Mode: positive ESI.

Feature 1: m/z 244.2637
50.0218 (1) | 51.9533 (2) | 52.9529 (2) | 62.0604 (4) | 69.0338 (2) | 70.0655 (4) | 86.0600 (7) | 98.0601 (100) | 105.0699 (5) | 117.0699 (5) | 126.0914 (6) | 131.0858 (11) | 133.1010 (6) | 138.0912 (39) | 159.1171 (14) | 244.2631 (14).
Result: Tentative composition C15H34NO+. Observed at 5.3 min.

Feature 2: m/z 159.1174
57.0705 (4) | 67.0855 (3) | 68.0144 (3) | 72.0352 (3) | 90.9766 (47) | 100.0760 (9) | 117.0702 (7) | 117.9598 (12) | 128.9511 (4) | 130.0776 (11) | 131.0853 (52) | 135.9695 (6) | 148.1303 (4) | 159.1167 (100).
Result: Losses from the precursor: C2H4 to 131.0853, C3H6 to 117.0702. The ion is C12H15+. A better scan would help confirm this. Observed at 5.3 min.

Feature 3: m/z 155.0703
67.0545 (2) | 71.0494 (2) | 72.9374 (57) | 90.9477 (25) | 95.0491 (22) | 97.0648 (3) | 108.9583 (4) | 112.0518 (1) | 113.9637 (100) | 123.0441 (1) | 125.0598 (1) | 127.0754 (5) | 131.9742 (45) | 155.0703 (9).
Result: Losses from the precursor: C2H4O2 to 95.0491. The ion is C8H11O3+. Some main peaks are unassigned, so the spectrum may be mixed. Observed at 5.3 min.

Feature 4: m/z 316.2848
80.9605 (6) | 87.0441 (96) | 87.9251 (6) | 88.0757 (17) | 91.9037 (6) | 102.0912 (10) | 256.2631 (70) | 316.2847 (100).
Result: Losses from the precursor: C2H4O2 to 256.2631. Tentatively 2-[dodecyl(2-hydroxyethyl)amino]ethyl acetate, CCCCCCCCCCCCN(CCO)CCOC(C)=O or a related isomer (C18H37NO3, [M+H]+). Confidence 0.51. Observed at 5.4 min.
Structure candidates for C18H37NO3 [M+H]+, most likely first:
2-[dodecyl(2-hydroxyethyl)amino]ethyl acetate, CCCCCCCCCCCCN(CCO)CCOC(C)=O (35%)
none of these (65%)

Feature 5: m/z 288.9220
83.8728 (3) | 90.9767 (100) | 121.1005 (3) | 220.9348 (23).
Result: Reads as inorganic or metal-containing ion. Confidence 0.65. Observed at 5.4 min.

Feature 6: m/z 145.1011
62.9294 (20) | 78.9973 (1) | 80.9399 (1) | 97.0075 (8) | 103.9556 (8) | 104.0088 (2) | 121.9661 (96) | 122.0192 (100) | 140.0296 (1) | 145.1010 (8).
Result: The ion is C11H13+. A better scan would help confirm this. Some main peaks are unassigned, so the spectrum may be mixed. Observed at 5.4 min.

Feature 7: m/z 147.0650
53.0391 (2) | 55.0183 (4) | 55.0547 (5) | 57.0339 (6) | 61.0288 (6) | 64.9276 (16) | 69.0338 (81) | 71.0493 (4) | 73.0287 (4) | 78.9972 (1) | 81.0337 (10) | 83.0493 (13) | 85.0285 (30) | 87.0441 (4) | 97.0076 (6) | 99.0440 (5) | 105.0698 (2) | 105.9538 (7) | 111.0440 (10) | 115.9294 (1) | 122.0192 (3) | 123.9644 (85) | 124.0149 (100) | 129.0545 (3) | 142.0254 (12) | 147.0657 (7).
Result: Losses from the precursor: CH2O2 + H2O to 83.0493. The ion is C6H11O4+. Some main peaks are unassigned, so the spectrum may be mixed. Observed at 5.6 min.

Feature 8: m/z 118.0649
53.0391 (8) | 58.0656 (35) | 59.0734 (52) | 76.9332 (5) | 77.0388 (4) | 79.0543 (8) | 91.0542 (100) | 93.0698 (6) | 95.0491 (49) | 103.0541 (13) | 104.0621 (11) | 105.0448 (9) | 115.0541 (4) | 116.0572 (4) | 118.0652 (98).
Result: Losses from the precursor: HCN to 91.0542. The ion is C8H8N+. Observed at 5.6 min.

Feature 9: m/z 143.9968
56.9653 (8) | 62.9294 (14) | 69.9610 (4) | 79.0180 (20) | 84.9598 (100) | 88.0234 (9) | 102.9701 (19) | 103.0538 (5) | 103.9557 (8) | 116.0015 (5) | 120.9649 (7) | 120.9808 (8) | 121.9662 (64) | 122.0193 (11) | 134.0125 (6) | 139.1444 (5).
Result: Reads as inorganic or metal-containing ion. Confidence 0.80. Observed at 5.6 min.

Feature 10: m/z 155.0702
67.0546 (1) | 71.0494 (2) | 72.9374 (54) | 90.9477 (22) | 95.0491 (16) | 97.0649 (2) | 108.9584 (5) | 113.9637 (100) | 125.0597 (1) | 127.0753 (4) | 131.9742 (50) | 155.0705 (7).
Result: Losses from the precursor: C2H4O2 to 95.0491. Assigned ions: 127.0753 C7H11O2+, 95.0491 C6H7O+. The ion is C8H11O3+. Some main peaks are unassigned, so the spectrum may be mixed. Observed at 5.7 min.

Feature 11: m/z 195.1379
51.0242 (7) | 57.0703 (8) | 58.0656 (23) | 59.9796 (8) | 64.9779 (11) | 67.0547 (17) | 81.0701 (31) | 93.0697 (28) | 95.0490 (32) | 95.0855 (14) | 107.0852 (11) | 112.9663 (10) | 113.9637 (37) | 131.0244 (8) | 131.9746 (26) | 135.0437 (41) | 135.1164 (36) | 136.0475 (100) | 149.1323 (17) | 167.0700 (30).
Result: Losses from the precursor: CH2O2 to 149.1323, C2H4O2 to 135.1164. Tentative composition C12H19O2+. Observed at 5.7 min.

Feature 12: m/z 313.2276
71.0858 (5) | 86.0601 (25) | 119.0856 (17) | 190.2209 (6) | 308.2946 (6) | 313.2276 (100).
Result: Ion C20H29N2O+, likely [M+H]+ of C20H28N2O; structure open. A better scan would help confirm this. Confidence 0.71. Observed at 5.8 min.
Structure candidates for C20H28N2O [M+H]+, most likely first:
CCCC12CN3CC(C)(CN(C1)C3c1ccc(CC)cc1)C2=O (35%)
CCc1ccc(C2N3CC4(CC)CN2CC(CC)(C3)C4=O)cc1 (6%)
none of these (59%)

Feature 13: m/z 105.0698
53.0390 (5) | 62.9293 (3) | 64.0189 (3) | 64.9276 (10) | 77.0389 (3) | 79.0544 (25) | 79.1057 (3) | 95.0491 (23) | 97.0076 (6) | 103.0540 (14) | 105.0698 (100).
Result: Losses from the precursor: C2H4 to 77.0389. The ion is C8H9+. A better scan would help confirm this. Observed at 5.8 min.

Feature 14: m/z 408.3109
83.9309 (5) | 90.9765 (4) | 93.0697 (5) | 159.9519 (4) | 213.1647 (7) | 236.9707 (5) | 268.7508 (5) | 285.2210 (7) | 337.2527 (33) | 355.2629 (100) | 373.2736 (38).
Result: Losses from the precursor: H2O + NH3 to 373.2736. Likely 7alpha-hydroxy-3-oxo-5beta-cholan-24-oate, CC(CCC(=O)O)C1CCC2C3C(O)CC4CC(=O)CCC4(C)C3CCC12C or a close isomer (C24H38O4, [M+NH4]+). Class: Steroids and steroid derivatives. Confidence 0.84. Observed at 5.8 min.
Structure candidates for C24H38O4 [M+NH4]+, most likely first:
12alpha-hydroxy-3-oxo-5beta-cholan-24-oate, CC(CCC(=O)O)C1CCC2C3CCC4CC(=O)CCC4(C)C3CC(O)C12C (28%)
7alpha-hydroxy-3-oxo-5beta-cholan-24-oate, CC(CCC(=O)O)C1CCC2C3C(O)CC4CC(=O)CCC4(C)C3CCC12C (21%)
CC(CCC(=O)O)C1CCC2C3CC(=O)C4CC(O)CCC4(C)C3CCC12C (3%)
none of these (48%)

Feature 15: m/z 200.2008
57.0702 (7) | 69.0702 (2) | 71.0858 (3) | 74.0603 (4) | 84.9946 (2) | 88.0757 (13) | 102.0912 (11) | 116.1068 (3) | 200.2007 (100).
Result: Main product ions: 116.1068 C6H14NO+, 102.0912 C5H12NO+, 88.0757 C4H10NO+, 74.0603 C3H8NO+, 71.0858 C5H11+, 57.0702 C4H9+. Likely Dodecanamide, CCCCCCCCCCCC(N)=O or a close isomer (C12H25NO, [M+H]+). Class: Fatty Acyls. Confidence 0.75. Observed at 6.0 min.
Structure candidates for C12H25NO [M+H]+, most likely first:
Dodecanamide, CCCCCCCCCCCC(N)=O (75%)
none of these (25%)

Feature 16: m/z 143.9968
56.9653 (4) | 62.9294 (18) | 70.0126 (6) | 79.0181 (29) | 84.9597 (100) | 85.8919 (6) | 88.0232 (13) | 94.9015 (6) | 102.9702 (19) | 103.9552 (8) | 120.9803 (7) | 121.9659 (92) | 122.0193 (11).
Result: Reads as inorganic or metal-containing ion. Confidence 0.80. Observed at 6.0 min.

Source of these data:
Source given for the study: environmental samples
Instrument: Q Exactive
Study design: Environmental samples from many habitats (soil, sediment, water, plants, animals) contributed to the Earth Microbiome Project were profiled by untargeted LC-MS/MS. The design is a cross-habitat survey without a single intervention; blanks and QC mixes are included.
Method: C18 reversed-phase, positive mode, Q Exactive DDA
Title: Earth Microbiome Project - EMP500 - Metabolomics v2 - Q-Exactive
